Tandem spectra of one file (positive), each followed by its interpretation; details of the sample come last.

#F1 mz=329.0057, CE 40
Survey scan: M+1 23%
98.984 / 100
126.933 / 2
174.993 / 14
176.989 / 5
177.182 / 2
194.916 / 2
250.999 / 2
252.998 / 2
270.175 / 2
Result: Ion formula C9H19Cl3O4P+; adduct and structure open. Likely class: Organic phosphoric acids and derivatives. What was isolated is the M+2 isotope of that ion. It comes off at 4.9 min.

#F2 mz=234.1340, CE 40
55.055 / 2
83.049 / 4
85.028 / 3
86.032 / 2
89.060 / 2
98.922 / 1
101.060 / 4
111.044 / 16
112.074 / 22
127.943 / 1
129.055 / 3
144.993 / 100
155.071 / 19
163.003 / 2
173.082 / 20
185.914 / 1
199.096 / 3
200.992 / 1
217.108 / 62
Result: Ion formula C10H20NO5+; adduct and structure open. The spectrum may be mixed. It comes off at 5.0 min.

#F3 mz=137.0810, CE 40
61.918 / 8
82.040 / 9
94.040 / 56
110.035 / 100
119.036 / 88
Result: Best ion formula, uncertain: C5H13O4+. The spectrum may be mixed. It comes off at 5.0 min.

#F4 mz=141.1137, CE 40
85.076 / 47 [C4H9N2+ loss of C2H4N2]
95.061 / 83 [C5H7N2+ loss of CH6N2]
98.097 / 16
112.087 / 92 [C5H10N3+ loss of CH3N]
141.114 / 100 [C6H13N4+ (precursor)]
Result: [M+H]+ of C6H12N4; best candidate, uncertain: Methenamine, C1N2CN3CN1CN(C2)C3. It comes off at 5.0 min.
Ranked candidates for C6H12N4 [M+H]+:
- Methenamine, C1N2CN3CN1CN(C2)C3 (64%)
- 1,3,5,7-tetrazatricyclo[5.1.1.13,5]decane, C1N2CN1CN1CN(C1)C2 (11%)
- 1,2,3,4,5,6,7,8-octahydropyrazino[2,3-b]pyrazine, C1CNC2=C(N1)NCCN2 (5%)
- 1,3,5-triazatricyclo[3.3.1.03,7]nonan-7-amine, NC12CN3CN(CN1C3)C2 (5%)
- not listed (15%)

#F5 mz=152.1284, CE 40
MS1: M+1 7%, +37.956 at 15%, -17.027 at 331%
59.049 / 49 [C3H7O+ loss of C3H11NO2]
73.065 / 100 [C4H9O+ loss of C2H9NO2]
89.060 / 39 [C4H9O2+ loss of C2H9NO]
90.064 / 10
93.071 / 4
107.049 / 4
110.035 / 6
110.072 / 28
117.091 / 11 [C6H13O2+ loss of H2O + NH3]
134.060 / 4
135.030 / 11
135.102 / 33 [C6H15O3+ loss of NH3]
Result: [M+NH4]+ of C6H14O3; a weak lead is 2-(2-Ethoxyethoxy)ethanol, CCOCCOCCO or something close to it. It comes off at 4.9 min.
Ranked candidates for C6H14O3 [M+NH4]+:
- 2-(2-Ethoxyethoxy)ethanol, CCOCCOCCO (47%)
- not listed (53%)

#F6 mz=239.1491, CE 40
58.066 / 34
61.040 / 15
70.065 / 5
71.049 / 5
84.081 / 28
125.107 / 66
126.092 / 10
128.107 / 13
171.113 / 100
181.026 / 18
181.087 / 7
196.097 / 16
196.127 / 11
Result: Fragments with one fitting formula: 171.113 C8H15N2O2+, 126.092 C7H12NO+, 125.107 C7H13N2+, 84.081 C5H10N+, 70.065 C4H8N+, 58.066 C3H8N+. No confident formula. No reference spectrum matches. The spectrum may be mixed. It comes off at 4.9 min.

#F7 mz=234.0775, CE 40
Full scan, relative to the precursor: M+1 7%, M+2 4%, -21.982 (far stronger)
55.055 / 1
71.042 / 1
83.049 / 4 [C5H7O+]
85.029 / 2
86.032 / 1
87.033 / 1
89.060 / 1
101.060 / 3 [C5H9O2+]
111.044 / 9 [C6H7O2+]
112.074 / 13 [C4H11NNaO+]
127.076 / 1
129.055 / 2
144.993 / 70 [C3H6NaO3S+ loss of C4H11NO]
155.071 / 14
163.005 / 1
173.081 / 17
178.124 / 1
186.900 / 1
199.097 / 2
217.108 / 41
234.078 / 100 [C7H17NNaO4S+ (precursor)]
Result: C7H17NNaO4S+; most likely C7H17NO4S as [M+Na]+. No structure assigned. Likely class: Organic sulfonic acids and derivatives. It comes off at 5.0 min.
Ranked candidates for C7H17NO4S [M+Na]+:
- C[N+](C)(CCO)CCCS(=O)(=O)[O-] (35%)
- not listed (65%)

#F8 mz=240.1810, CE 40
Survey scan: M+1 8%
86.061 / 7
89.060 / 47 [C4H9O2+]
90.063 / 11
104.071 / 47
125.108 / 8
133.086 / 18
134.090 / 9
137.046 / 26
152.119 / 5
165.111 / 4
166.142 / 7
170.130 / 10
177.112 / 7 [C8H17O4+ loss of C2H9NO]
194.137 / 28
195.123 / 100 [C8H19O5+ loss of C2H7N]
213.133 / 6
216.979 / 8
222.133 / 10
Result: Best ion formula, uncertain: C10H26NO5+. The call may need more than this one scan. It comes off at 5.0 min.

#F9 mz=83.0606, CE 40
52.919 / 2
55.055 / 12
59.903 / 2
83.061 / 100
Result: Ion formula C4H7N2+; adduct and structure open. It comes off at 4.9 min.

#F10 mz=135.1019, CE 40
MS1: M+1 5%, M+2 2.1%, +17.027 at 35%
50.922 / 47
57.034 / 38 [C3H5O+ loss of C3H10O2]
57.037 / 38
73.065 / 100 [C4H9O+ loss of C2H6O2]
Result: C6H15O3+; most likely C6H14O3 as [M+H]+. No structure assigned. It comes off at 5.0 min.
Ranked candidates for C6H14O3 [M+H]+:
- 2-(2-Ethoxyethoxy)ethanol, CCOCCOCCO (41%)
- not listed (59%)

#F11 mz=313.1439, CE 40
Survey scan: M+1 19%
57.070 / 1
65.039 / 1
91.055 / 100 [C7H7+]
105.045 / 5
149.024 / 38 [C8H5O3+]
193.134 / 6
295.166 / 1
Result: [M+H]+ of C19H20O4; probably Benzyl butyl phthalate, CCCCOC(=O)c1ccccc1C(=O)OCc1ccccc1 or a near isomer. Likely class: Benzene and substituted derivatives. It comes off at 5.0 min.
Ranked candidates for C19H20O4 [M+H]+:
- Benzyl butyl phthalate, CCCCOC(=O)c1ccccc1C(=O)OCc1ccccc1 (86%)
- not listed (14%)

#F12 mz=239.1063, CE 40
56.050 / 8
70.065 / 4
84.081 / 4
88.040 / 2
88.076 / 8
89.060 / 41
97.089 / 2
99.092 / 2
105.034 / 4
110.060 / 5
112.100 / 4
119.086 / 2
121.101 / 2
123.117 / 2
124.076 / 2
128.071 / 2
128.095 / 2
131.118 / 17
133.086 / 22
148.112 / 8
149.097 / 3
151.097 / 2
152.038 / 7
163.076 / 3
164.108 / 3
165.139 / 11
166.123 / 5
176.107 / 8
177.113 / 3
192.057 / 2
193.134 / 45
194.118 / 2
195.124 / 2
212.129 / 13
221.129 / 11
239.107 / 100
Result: Fragments with one fitting formula: 164.108 C10H14NO+, 149.097 C10H13O+, 148.112 C10H14N+, 133.086 C6H13O3+, 131.118 C6H15N2O+, 121.101 C9H13+, 89.060 C4H9O2+, 88.076 C4H10NO+, 84.081 C5H10N+, 70.065 C4H8N+, 56.050 C3H6N+. No confident formula. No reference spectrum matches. The spectrum may be mixed. It comes off at 4.9 min.

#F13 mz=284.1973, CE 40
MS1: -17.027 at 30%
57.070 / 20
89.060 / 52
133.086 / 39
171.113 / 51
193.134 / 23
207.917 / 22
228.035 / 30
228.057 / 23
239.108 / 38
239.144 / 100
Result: Best ion formula, uncertain: C14H26N3O3+. The call may need more than this one scan. It comes off at 5.0 min.

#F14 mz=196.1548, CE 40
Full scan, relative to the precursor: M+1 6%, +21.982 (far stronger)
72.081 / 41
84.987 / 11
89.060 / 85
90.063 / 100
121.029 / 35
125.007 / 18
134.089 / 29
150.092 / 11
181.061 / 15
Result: No confident formula. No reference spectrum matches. It comes off at 4.9 min.

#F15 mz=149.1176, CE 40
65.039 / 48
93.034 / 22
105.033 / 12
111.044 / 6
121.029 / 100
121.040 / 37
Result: Best ion formula, uncertain: C7H17O3+. The spectrum may be mixed. It comes off at 5.0 min.

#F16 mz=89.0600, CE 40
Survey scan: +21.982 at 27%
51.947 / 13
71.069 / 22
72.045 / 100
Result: Best ion formula, uncertain: C4H9O2+. May be an in-source fragment. Much of the strong signal is not assigned to this ion. It comes off at 5.0 min.

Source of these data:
Acquired on: Thermo Q Exactive HF-X Orbitrap
This injection: run type: pooled QC; method: positive ion data-dependent MS/MS; chromatography: HILIC; SeQuant ZIC- pHILIC (150 x 2.1mm,5um); material: Blood (serum)
Study: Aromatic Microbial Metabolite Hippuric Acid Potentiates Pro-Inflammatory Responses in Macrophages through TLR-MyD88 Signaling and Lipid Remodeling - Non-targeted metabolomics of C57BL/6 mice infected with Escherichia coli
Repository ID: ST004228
